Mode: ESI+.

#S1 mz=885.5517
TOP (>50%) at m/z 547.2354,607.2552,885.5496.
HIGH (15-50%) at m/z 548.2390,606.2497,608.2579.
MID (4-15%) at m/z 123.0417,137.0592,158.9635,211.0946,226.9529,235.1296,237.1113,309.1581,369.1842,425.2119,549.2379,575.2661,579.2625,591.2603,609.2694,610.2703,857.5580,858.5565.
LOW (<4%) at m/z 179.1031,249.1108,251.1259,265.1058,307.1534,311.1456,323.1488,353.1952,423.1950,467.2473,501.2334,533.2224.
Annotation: C55H73N4O6+; most likely C55H72N4O6 as [M+H]+. No structure assigned. Estimated probability 0.87. Retention time: 714 s.
Structure candidates for C55H72N4O6 [M+H]+, most likely first: C=CC1=C(C)C2=NC1=CC1=NC(=C(CC)C1=CO)C=c1[nH]c3c(c1C)C(=O)C(C(=O)OC)C=3C1=NC(=C2)C(C)C1CCC(=O)OCC=C(C)CCCC(C)CCCC(C)CCCC(C)C, p=30%; C=CC1=C(C)C2=NC1=CC1=NC(=CC3=NC4=C(C5=NC(=C2)C(C)C5CCC(=O)OCC=C(C)CCCC(C)CCCC(C)CCCC(C)C)C(O)(C(=O)OC)C(=O)C4=C3C)C(CC)=C1C, p=7%; C=CC1=C2C=C3N=C(C=c4[nH]c5c(c4C)C(=O)C(C(=O)OC)C=5C4=NC(=CC(=N2)C1=CO)C(C)C4CCC(=O)OCC=C(C)CCCC(C)CCCC(C)CCCC(C)C)C(CC)=C3C, p=4%; not listed, p=59%

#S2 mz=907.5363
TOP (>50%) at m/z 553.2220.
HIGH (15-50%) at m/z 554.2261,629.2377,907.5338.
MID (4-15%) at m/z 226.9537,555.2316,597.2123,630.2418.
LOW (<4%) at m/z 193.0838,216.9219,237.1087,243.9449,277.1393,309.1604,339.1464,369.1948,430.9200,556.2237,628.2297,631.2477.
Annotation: Best ion formula, uncertain: C55H72N4NaO6+. Estimated probability 0.51. Retention time: 720 s.
Structure candidates for C55H72N4O6 [M+Na]+, most likely first: Pheophytin-b, C=Cc1c(C)c2cc3nc(c4c5[nH]c(cc6nc(cc1[nH]2)C(C=O)=C6CC)c(C)c5C(=O)C4C(=O)OC)C(CCC(=O)OCC=C(C)CCCC(C)CCCC(C)CCCC(C)C)C3C, p=12%; not listed, p=88%

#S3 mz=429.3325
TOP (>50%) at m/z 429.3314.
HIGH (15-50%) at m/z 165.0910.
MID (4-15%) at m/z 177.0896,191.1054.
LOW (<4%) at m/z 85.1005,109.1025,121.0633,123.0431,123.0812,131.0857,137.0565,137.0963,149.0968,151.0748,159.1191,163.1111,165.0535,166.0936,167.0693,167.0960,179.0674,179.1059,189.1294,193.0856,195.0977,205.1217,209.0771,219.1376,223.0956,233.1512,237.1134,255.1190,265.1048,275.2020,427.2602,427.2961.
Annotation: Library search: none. Candidate ion formulas, none certain: C23H45N2O5+ (score 0.42, explains 81%). Retention time: 591 s.

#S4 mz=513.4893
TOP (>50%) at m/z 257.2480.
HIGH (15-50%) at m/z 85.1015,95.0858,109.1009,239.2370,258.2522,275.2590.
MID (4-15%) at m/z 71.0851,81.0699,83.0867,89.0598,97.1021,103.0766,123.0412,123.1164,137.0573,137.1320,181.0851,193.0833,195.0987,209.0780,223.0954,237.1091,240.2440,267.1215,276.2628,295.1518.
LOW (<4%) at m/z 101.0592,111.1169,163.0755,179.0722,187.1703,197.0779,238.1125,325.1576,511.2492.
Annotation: Best ion formula, uncertain: C32H65O4+. Estimated probability 0.82. Retention time: 496 s.

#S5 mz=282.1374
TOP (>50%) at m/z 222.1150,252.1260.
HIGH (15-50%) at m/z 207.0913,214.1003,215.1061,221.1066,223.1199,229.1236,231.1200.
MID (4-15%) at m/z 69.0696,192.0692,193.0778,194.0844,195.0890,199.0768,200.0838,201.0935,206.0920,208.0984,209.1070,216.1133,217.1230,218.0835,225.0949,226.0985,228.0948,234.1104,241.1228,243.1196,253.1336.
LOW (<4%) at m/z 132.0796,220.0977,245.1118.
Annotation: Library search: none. No formula scored well. Neutral losses: CH2O to 252.1260, C2H4O2 to 222.1150. Retention time: 463 s.

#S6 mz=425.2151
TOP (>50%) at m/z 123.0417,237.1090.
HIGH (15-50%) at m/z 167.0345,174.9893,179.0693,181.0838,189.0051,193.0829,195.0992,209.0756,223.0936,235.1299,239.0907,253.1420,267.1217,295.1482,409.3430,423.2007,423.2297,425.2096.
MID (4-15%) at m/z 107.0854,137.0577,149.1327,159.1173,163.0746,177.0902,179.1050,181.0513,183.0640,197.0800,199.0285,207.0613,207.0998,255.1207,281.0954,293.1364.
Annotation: Best ion formula, uncertain: C20H34NaO8+. The call may need more than this one scan. Estimated probability 0.61. Retention time: 530 s.

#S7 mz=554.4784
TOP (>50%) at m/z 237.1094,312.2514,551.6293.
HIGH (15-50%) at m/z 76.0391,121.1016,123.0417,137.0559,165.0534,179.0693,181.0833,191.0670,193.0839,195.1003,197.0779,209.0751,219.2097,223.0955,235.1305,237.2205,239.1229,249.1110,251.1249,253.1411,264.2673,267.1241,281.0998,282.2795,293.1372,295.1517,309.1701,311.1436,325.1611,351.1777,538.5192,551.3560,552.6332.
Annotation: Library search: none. No formula scored well. By mass alone: 121.1016 C9H13+, 76.0391 C2H6NO2+. Retention time: 621 s.

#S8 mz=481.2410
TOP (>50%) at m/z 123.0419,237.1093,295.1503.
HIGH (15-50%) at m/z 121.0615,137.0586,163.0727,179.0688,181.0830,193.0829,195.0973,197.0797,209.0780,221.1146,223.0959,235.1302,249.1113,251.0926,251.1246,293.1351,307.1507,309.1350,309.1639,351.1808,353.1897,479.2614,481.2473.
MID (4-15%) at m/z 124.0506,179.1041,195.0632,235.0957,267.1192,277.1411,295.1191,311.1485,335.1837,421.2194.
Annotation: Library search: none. No formula scored well. Neutral losses: C2H4O2 to 421.2194, C6H10O4 to 335.1837. Retention time: 619 s.

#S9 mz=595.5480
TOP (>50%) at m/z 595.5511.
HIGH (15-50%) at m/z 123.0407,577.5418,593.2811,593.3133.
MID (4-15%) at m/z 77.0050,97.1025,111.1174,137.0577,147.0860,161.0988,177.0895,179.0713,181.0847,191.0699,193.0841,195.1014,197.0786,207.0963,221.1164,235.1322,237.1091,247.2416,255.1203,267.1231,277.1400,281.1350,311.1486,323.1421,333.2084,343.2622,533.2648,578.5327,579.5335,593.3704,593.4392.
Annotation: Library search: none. No formula scored well. By mass alone: 111.1174 C8H15+, 97.1025 C7H13+. Retention time: 508 s.

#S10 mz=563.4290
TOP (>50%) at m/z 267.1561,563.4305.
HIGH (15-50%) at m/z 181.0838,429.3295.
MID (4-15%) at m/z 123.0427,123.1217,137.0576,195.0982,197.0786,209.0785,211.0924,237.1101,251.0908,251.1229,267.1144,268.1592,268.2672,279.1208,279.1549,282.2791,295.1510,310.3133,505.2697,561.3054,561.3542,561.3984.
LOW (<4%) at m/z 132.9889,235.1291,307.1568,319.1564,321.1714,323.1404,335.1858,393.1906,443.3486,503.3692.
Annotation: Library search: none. No formula scored well. Retention time: 603 s.

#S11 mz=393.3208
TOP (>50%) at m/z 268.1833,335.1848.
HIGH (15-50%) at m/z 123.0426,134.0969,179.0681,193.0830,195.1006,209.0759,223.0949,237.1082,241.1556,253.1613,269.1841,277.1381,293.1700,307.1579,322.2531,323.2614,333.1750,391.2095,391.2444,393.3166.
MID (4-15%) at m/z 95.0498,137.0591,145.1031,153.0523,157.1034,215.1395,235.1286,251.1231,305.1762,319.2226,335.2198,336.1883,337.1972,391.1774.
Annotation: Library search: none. No formula scored well. By mass alone: 134.0969 C9H12N+. Retention time: 585 s.

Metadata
Organism: Ceratotherium simum simum
Mass spectrometer: maXis
Preparation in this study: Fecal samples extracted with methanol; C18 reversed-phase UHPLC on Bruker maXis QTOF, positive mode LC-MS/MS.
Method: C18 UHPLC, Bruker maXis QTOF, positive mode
Extract: methanol
Material: feces
Title: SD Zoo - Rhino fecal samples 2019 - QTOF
